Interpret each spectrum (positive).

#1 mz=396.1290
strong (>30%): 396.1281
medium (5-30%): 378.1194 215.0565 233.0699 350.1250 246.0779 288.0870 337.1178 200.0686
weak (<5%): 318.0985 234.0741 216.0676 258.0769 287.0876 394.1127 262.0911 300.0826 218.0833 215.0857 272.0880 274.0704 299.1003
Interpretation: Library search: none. No confident formula. Losses from the precursor: H2O to 378.1194, CH2O2 to 350.1250. Elutes at 0.5 min.

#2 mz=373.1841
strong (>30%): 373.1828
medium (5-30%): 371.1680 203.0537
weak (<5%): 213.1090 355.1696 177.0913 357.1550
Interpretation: Ion formula probably C16H30NaO8+. Elutes at 0.7 min.

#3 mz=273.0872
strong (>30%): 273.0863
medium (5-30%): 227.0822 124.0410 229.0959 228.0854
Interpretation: Ion formula probably C14H13N2O4+. Confidence 0.90. Elutes at 1.7 min.
Assigned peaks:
227.0822: C13H11N2O2+ (loss of CH2O2)
273.0863: C14H13N2O4+ (precursor)

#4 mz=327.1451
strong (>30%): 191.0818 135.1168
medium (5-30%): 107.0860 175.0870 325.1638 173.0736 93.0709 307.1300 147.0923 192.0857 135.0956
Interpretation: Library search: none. Tentative formulas, best first: C17H19N4O3+, score 0.35. Fragments with one fitting formula: 147.0923 C9H11N2+, 107.0860 C8H11+, 93.0709 C7H9+. Elutes at 3.2 min.

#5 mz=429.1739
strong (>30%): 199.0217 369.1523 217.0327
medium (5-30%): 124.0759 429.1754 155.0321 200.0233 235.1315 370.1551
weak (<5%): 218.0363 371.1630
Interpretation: Likely formula C18H30O10 ([M+Na]+, ion C18H30NaO10+). Confidence 0.74. Elutes at 3.4 min.
Assigned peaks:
155.0321: C5H8NaO4+
199.0217: C6H8NaO6+
217.0327: C6H10NaO7+
235.1315: C12H20NaO3+
369.1523: C16H26NaO8+ (loss of C2H4O2)
429.1754: C18H30NaO10+ (precursor)

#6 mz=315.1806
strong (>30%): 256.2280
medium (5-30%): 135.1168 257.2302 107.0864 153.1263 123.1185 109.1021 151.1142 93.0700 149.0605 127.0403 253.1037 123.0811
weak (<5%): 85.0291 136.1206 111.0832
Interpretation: Ion formula probably C16H27O6+. This ion alone may not settle the call. Much of the strong signal is not assigned to this ion. Elutes at 3.5 min.

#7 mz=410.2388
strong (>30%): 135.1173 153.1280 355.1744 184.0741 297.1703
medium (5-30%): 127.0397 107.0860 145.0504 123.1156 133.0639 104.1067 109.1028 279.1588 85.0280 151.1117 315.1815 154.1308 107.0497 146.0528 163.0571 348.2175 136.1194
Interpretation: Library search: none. No confident formula. Fragments with one fitting formula: 127.0397 C6H7O3+, 107.0860 C8H11+, 107.0497 C7H7O+, 104.1067 C5H14NO+, 85.0280 C4H5O2+. Elutes at 3.5 min.

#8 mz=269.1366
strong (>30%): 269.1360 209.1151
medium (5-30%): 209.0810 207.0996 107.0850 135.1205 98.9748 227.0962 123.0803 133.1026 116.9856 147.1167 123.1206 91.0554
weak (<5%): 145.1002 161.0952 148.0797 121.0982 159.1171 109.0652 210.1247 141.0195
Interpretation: Likely formula C12H22O5 ([M+Na]+, ion C12H22NaO5+). This ion alone may not settle the call. Confidence 0.86. Elutes at 3.6 min.
Assigned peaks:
91.0554: C7H7+
107.0850: C8H11+
109.0652: C7H9O+
123.0803: C8H11O+
147.1167: C11H15+
207.0996: C10H16NaO3+ (loss of C2H6O2)
209.1151: C10H18NaO3+ (loss of C2H4O2)
269.1360: C12H22NaO5+ (precursor)

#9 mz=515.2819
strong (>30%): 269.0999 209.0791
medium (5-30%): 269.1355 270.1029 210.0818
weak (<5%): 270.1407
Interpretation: Ion formula probably C24H44NaO10+. Confidence 0.71. Elutes at 3.7 min.
Assigned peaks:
209.0791: C9H14NaO4+
269.0999: C11H18NaO6+
269.1355: C12H22NaO5+

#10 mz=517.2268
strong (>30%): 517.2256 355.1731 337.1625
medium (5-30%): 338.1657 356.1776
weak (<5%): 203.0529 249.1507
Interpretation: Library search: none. No confident formula. Losses from the precursor: C6H10O5 to 355.1731, C6H12O6 to 337.1625. Elutes at 3.9 min.

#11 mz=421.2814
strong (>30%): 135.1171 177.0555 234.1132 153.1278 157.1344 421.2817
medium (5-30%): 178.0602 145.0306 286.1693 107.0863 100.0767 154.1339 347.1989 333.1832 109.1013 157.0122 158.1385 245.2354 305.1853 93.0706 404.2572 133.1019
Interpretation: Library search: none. Tentative formulas, best first: C22H37N4O4+, score 0.89. Top candidate: [M+H]+ of C22H36N4O4. Under C22H37N4O4+: assigned ions: 404.2572 C22H34N3O4+, 347.1989 C19H27N2O4+, 333.1832 C18H25N2O4+, 234.1132 C13H16NO3+, 177.0555 C10H9O3+, 157.1344 C8H17N2O+, 109.1013 C8H13+, 107.0863 C8H11+, 100.0767 C5H10NO+, 93.0706 C7H9+. Elutes at 4.1 min.

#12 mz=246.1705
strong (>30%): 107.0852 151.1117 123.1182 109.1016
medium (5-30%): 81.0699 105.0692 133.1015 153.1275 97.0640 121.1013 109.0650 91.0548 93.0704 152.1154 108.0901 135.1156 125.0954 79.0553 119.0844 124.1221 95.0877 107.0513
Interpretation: Likely formula C12H20O4 ([M+NH4]+, ion C12H24NO4+). Confidence 0.86. Elutes at 4.2 min.
Assigned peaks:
79.0553: C6H7+
81.0699: C6H9+
91.0548: C7H7+
93.0704: C7H9+
105.0692: C8H9+
107.0852: C8H11+
109.0650: C7H9O+
109.1016: C8H13+

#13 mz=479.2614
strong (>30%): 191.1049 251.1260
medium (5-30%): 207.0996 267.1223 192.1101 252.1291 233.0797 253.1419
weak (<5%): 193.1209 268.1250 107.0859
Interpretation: Ion formula probably C24H40NaO8+. Confidence 0.55. Elutes at 4.2 min.
Assigned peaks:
107.0859: C8H11+
191.1049: C10H16NaO2+
193.1209: C10H18NaO2+
207.0996: C10H16NaO3+
233.0797: C11H14NaO4+
251.1260: C12H20NaO4+
253.1419: C12H22NaO4+

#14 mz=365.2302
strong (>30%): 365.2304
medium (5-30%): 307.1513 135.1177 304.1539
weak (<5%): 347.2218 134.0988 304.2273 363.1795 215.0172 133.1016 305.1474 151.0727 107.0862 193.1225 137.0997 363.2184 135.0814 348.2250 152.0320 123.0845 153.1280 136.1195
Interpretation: Ion formula probably C19H34NaO5+. Elutes at 4.3 min.

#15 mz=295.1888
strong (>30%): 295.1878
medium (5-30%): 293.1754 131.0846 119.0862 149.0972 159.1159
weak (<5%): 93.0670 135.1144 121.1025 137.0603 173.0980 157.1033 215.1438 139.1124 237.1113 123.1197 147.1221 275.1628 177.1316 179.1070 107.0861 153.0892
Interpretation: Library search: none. No confident formula. Fragments with one fitting formula: 139.1124 C9H15O+. Elutes at 4.3 min.

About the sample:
Source given for the study: food metagenome
Mass spectrometer: maXis
This injection: extract: ethanol-water (19:1); material: Cardamom_dried; food category: food_source_plant; method: C18 reverse phase UHPLC, ESI positive, Bruker maXis impact HD; setting: solid material, frozen
Dataset: GFOP - Food - Beverage - Data set 1
Repository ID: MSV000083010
